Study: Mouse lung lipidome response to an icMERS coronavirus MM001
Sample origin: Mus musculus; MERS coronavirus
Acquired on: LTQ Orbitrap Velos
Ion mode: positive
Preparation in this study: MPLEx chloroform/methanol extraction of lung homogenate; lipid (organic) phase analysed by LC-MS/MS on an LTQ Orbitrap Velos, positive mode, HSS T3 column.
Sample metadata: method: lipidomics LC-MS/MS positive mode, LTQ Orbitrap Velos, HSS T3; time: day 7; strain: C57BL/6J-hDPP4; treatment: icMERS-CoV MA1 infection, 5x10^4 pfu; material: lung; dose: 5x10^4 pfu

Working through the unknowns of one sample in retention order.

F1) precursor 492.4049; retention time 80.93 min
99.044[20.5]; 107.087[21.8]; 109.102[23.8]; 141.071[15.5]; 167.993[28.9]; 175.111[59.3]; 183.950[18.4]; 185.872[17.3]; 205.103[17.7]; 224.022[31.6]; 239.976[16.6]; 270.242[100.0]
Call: Small ions: 109.102 C8H13+, 99.044 C5H7O2+.

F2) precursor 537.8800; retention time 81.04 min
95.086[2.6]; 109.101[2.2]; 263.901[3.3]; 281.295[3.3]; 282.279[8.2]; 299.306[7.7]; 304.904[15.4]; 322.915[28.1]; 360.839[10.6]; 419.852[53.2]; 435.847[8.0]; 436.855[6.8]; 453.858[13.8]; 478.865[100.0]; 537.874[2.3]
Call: Reads as inorganic or metal-containing ion.

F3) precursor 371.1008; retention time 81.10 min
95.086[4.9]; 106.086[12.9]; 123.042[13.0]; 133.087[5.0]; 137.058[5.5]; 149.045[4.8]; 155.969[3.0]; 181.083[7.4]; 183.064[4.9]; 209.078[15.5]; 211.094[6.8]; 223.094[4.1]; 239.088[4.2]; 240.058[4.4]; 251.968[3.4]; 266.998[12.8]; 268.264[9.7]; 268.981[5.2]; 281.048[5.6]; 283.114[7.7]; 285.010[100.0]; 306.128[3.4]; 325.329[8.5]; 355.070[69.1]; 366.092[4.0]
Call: Reads as siloxane background ion.

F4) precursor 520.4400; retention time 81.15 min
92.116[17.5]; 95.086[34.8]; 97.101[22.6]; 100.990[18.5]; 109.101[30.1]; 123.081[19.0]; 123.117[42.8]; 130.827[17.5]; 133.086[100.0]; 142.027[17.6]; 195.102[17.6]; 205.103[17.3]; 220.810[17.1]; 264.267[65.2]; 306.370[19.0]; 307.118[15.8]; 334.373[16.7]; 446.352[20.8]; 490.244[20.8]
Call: Ranked ion formulas (unconfirmed): C29H62NO4S+ 0.50. Top candidate: [M+H]+ of C29H61NO4S. Under C29H62NO4S+: fragment formulas: 264.267 C18H34N+, 205.103 C13H17S+, 123.117 C9H15+, 123.081 C8H11O+, 109.101 C8H13+, 97.101 C7H13+, 95.086 C7H11+.

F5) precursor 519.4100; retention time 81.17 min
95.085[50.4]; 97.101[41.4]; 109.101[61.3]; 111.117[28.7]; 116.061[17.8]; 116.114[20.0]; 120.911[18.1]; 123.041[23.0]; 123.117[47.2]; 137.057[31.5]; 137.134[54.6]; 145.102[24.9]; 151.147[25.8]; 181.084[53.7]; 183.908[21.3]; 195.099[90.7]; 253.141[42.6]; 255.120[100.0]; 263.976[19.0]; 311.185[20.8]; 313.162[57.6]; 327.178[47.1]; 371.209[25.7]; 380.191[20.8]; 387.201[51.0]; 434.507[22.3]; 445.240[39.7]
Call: Small ions: 145.102 C11H13+, 137.134 C10H17+, 123.117 C9H15+, 111.117 C8H15+, 109.101 C8H13+, 97.101 C7H13+, 95.085 C7H11+.

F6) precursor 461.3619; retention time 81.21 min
112.113[2.2]; 123.042[4.0]; 123.117[3.2]; 137.057[3.8]; 140.186[2.7]; 145.959[2.9]; 149.023[100.0] C8H5O3+; 181.083[4.1]; 195.099[4.8]; 197.079[3.7]; 255.120[11.3]; 269.137[4.6]; 308.176[2.5]; 329.156[3.8]; 434.155[2.6]
Call: Best ion formula, uncertain: C29H49O4+. The call may need more than this one scan.

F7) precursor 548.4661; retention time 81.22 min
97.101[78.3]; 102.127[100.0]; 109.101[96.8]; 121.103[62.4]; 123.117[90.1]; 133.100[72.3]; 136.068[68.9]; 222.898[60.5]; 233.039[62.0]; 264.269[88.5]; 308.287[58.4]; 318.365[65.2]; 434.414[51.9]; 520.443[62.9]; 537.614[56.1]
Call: Best ion formula, uncertain: C34H62NO4+.

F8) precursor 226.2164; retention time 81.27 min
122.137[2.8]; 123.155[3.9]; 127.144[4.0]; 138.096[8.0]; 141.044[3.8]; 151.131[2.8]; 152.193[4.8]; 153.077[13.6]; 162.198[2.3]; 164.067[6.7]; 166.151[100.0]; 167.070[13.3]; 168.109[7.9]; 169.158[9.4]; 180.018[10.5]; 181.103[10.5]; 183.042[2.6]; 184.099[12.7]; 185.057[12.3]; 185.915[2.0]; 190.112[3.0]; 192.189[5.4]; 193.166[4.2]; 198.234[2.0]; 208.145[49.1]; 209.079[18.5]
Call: The ion is C14H28NO+. A better scan would help confirm this. Some main peaks are unassigned, so the spectrum may be mixed.

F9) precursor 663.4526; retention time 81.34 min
439.202[14.3] C26H32O4P+; 495.266[100.0] C30H40O4P+ (loss of C12H24); 551.328[76.1] C34H48O4P+ (loss of C8H16); 607.390[22.9] C38H56O4P+ (loss of C4H8); 663.454[2.4] precursor
Call: [M+H]+ of C42H63O4P, probably Tris(2,4-di-tert-butylphenyl)phosphate, CC(C)(C)c1ccc(OP(=O)(Oc2ccc(C(C)(C)C)cc2C(C)(C)C)Oc2ccc(C(C)(C)C)cc2C(C)(C)C)c(C(C)(C)C)c1. Class: Organic phosphoric acids and derivatives.
Possible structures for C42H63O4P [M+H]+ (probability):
  Tris(2,4-di-tert-butylphenyl)phosphate, CC(C)(C)c1ccc(OP(=O)(Oc2ccc(C(C)(C)C)cc2C(C)(C)C)Oc2ccc(C(C)(C)C)cc2C(C)(C)C)c(C(C)(C)C)c1 80%
  tris(3,5-ditert-butylphenyl) phosphate, CC(C)(C)c1cc(OP(=O)(Oc2cc(C(C)(C)C)cc(C(C)(C)C)c2)Oc2cc(C(C)(C)C)cc(C(C)(C)C)c2)cc(C(C)(C)C)c1 4%
  none of these 16%

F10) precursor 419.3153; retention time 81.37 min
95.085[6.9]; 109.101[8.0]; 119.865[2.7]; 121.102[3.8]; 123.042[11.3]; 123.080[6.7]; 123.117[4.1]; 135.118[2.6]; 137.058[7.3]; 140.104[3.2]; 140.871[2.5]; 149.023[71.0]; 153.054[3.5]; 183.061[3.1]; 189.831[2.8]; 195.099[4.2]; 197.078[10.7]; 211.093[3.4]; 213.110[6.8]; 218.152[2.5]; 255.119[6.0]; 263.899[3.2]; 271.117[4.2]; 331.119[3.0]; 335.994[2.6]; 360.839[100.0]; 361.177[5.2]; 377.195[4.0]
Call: Ion C26H43O4+, likely [M+H]+ of C26H42O4; structure open.

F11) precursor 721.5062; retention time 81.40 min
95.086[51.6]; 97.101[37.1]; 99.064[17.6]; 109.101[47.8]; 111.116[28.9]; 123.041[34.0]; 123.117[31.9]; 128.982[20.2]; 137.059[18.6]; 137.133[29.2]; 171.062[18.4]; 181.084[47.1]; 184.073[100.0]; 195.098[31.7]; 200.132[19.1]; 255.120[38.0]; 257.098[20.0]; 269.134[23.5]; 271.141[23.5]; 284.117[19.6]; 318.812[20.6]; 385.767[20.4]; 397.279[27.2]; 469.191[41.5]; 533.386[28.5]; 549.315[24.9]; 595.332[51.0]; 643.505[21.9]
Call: Small ions: 137.133 C10H17+, 123.117 C9H15+, 111.116 C8H15+, 109.101 C8H13+, 97.101 C7H13+, 95.086 C7H11+.

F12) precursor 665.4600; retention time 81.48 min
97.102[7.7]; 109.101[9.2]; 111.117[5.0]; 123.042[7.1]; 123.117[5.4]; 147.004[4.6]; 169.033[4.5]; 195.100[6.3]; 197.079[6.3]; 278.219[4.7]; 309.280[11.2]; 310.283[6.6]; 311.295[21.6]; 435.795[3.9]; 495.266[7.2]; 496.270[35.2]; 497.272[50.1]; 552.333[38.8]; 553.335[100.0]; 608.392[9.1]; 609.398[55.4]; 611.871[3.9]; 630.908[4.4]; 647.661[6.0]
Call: Neutral losses: C4H8 to 609.398. Small ions: 123.117 C9H15+, 111.117 C8H15+, 109.101 C8H13+, 97.102 C7H13+.

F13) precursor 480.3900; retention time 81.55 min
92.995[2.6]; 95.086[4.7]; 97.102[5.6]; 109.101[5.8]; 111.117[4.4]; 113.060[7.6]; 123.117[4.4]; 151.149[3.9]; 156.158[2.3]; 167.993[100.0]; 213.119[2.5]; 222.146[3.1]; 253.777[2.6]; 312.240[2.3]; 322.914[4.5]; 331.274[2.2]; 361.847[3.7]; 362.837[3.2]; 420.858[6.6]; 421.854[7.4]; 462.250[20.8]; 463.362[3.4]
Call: Small ions: 109.101 C8H13+, 97.102 C7H13+.

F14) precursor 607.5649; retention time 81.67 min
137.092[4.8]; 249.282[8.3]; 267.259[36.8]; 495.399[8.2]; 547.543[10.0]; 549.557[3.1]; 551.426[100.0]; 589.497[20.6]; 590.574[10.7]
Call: The ion is C39H75O4+. A better scan would help confirm this.

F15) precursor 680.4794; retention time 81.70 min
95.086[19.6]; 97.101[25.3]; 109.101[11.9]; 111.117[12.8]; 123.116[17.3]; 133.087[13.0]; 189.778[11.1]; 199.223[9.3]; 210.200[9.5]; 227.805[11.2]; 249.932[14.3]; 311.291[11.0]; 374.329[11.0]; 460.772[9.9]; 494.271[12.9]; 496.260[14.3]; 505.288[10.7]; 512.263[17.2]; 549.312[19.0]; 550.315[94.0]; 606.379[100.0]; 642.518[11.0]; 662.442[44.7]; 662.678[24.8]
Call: Small ions: 123.116 C9H15+, 111.117 C8H15+, 109.101 C8H13+, 97.101 C7H13+, 95.086 C7H11+.

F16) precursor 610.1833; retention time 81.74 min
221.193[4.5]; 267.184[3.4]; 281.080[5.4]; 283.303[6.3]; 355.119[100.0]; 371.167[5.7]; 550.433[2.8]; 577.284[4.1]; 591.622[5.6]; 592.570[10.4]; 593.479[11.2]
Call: Reads as siloxane background ion. A better scan would help confirm this.

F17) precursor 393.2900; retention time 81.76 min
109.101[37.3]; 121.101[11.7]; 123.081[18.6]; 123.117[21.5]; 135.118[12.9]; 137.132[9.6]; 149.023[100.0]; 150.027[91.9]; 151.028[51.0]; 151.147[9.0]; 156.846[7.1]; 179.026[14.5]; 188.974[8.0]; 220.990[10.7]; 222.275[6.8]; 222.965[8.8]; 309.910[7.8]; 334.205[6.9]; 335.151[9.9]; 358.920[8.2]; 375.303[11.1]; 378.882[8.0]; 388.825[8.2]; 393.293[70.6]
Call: Small ions: 137.132 C10H17+, 135.118 C10H15+, 123.117 C9H15+, 121.101 C9H13+, 109.101 C8H13+.

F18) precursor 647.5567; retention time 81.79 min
95.085[1.2] C7H11+; 97.101[1.4] C7H13+; 109.101[1.8] C8H13+; 111.117[1.2] C8H15+; 123.041[0.6] C5H8NaO2+; 123.117[0.9] C9H15+; 137.057[0.6] C6H10NaO2+; 137.133[0.9] C10H17+; 149.132[0.7] C11H17+; 151.148[0.7] C11H19+; 255.120[0.8] C11H20NaO5+; 341.306[1.2] C21H41O3+; 347.176[0.5]; 363.286[0.9] C21H40NaO3+; 591.356[1.6]; 647.558[100.0] precursor
Call: Best ion formula, uncertain: C39H76NaO5+.

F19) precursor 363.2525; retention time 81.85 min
95.085[6.2] C7H11+; 101.060[3.9]; 106.914[2.9]; 109.101[9.5] C8H13+; 111.045[3.4]; 123.080[5.8] C8H11O+; 123.117[6.4] C9H15+; 133.085[4.5]; 133.101[3.9]; 135.118[3.6]; 149.023[100.0] C8H5O3+; 149.923[3.2]; 151.147[3.5]; 154.972[3.1]; 177.125[3.9]; 191.821[3.0]; 242.948[3.3]; 246.865[3.3]; 251.046[33.7]; 252.073[3.0]; 270.107[3.4]; 275.075[3.2]; 307.109[24.2]; 318.278[5.2]; 345.216[4.9]; 345.252[3.9]; 354.042[4.1]; 355.252[3.1]
Call: Tentatively Diheptyl phthalate, CCCCCCCOC(=O)c1ccccc1C(=O)OCCCCCCC or a related isomer (C22H34O4, [M+H]+).
